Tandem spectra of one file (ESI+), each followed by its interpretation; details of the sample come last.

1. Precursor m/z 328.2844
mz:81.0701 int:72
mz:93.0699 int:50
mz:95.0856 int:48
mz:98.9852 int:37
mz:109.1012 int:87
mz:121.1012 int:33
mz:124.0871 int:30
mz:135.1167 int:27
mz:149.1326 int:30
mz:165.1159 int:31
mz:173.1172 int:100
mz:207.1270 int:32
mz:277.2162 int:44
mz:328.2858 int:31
Ion formula probably C19H38NO3+. A better scan would help confirm this. Retention time: 296 s.
Peak assignments: 328.2858 C19H38NO3+ precursor | 173.1172 C9H17O3+ | 149.1326 C11H17+ | 135.1167 C10H15+ | 121.1012 C9H13+ | 109.1012 C8H13+ | 95.0856 C7H11+ | 93.0699 C7H9+ | 81.0701 C6H9+

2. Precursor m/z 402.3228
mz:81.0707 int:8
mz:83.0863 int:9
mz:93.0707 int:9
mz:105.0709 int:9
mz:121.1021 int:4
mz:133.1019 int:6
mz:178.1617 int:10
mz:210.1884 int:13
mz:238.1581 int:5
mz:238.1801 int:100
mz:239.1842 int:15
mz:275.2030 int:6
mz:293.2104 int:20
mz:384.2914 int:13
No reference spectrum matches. Candidate ion formulas, none certain: C22H44NO5+ 0.18. Fragments with one fitting formula: 133.1019 C10H13+, 93.0707 C7H9+, 83.0863 C6H11+, 81.0707 C6H9+. Retention time: 295 s.

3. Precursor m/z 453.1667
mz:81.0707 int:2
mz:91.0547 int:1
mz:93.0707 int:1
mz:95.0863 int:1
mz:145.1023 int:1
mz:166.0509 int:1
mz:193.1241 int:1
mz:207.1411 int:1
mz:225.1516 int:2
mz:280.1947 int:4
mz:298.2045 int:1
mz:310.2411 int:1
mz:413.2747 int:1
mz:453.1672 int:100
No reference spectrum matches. No confident formula. Fragments with one fitting formula: 95.0863 C7H11+, 93.0707 C7H9+, 91.0547 C7H7+, 81.0707 C6H9+. Retention time: 291 s.

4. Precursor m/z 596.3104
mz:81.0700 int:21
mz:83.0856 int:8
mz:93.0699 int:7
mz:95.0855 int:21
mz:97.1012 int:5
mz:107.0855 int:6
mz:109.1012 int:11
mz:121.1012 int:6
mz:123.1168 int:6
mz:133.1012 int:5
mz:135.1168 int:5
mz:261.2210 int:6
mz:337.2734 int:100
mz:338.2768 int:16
A weak lead: SQMG 18:3, C27H46O11S, [M+NH4]+. Retention time: 291 s.
Peak assignments: 337.2734 C21H37O3+ | 261.2210 C18H29O+ | 135.1168 C10H15+ | 133.1012 C10H13+ | 123.1168 C9H15+ | 121.1012 C9H13+ | 109.1012 C8H13+ | 107.0855 C8H11+ | 97.1012 C7H13+ | 95.0855 C7H11+ | 93.0699 C7H9+ | 83.0856 C6H11+ | 81.0700 C6H9+

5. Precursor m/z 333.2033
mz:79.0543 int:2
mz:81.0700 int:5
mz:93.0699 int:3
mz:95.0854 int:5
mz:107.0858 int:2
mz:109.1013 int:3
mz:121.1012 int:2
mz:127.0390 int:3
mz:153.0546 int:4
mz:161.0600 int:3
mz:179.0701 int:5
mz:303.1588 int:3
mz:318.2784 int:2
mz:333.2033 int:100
Ion formula probably C18H30NaO4+. Retention time: 292 s.
Peak assignments: 333.2033 C18H30NaO4+ precursor | 179.0701 C10H11O3+ | 161.0600 C10H9O2+ | 153.0546 C8H9O3+ | 127.0390 C6H7O3+ | 121.1012 C9H13+ | 109.1013 C8H13+ | 107.0858 C8H11+ | 95.0854 C7H11+ | 93.0699 C7H9+ | 81.0700 C6H9+ | 79.0543 C6H7+

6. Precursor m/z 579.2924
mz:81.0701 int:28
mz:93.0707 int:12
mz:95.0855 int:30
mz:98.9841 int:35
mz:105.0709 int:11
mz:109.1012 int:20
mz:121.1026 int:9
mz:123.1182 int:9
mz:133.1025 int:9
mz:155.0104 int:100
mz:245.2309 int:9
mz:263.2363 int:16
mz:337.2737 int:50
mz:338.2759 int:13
Ion formula probably C27H48O11P+. Retention time: 297 s.
Peak assignments: 337.2737 C21H37O3+ | 263.2363 C18H31O+ | 155.0104 C3H8O5P+ | 109.1012 C8H13+ | 105.0709 C8H9+ | 98.9841 H4O4P+ | 95.0855 C7H11+ | 93.0707 C7H9+ | 81.0701 C6H9+

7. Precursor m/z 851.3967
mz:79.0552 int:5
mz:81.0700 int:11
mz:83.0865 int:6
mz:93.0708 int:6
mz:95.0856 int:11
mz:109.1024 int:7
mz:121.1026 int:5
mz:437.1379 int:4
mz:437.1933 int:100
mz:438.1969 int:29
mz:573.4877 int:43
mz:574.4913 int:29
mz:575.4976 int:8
Ion formula probably C48H60NaO12+. A better scan would help confirm this. Retention time: 291 s.
Peak assignments: 437.1933 C24H30NaO6+ | 95.0856 C7H11+ | 93.0708 C7H9+ | 83.0865 C6H11+ | 81.0700 C6H9+ | 79.0552 C6H7+

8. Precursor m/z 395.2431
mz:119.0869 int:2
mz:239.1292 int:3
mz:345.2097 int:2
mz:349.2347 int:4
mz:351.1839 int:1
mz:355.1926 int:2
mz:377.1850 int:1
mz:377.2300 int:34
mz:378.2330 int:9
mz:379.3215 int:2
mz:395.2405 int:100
Ion formula probably C20H36NaO6+. Retention time: 293 s.
Peak assignments: 395.2405 C20H36NaO6+ precursor | 377.2300 C20H34NaO5+ | 349.2347 C19H34NaO4+ | 239.1292 C13H19O4+
Structure candidates for C20H36O6 [M+Na]+, most likely first: 13,14-Dihydro-19R-hydroxy-PGE1, CC(O)CCCC(O)CCC1C(O)CC(=O)C1CCCCCCC(=O)O: 0.06 | TXB1, CCCCCC(O)C=CC1OC(O)CC(O)C1CCCCCCC(=O)O: 0.04 | other: 0.90

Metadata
Species: Zea mays with Bacillus subtilis
Mass spectrometer: Q-Exactive
Preparation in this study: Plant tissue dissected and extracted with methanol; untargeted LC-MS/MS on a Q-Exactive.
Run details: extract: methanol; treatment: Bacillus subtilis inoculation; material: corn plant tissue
Title: Corn-Bacillus Interaction V
